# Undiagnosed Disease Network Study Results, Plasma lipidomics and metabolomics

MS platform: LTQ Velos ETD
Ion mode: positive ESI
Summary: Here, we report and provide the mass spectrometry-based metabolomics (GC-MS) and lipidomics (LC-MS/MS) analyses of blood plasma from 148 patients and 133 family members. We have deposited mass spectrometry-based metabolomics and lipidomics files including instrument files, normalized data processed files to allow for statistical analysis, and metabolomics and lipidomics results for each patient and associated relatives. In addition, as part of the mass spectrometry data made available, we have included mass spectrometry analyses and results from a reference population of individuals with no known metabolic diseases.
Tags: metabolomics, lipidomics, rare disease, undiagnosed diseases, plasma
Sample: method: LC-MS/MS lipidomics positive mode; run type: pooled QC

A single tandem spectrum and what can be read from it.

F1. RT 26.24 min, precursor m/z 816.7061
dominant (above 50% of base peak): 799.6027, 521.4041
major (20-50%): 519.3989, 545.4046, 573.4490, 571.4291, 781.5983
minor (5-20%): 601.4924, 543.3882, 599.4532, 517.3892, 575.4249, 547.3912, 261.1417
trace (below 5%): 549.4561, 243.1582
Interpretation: Tentative composition C51H94NO6+. A better scan would help confirm this. Much of the strong signal is not assigned to this ion.
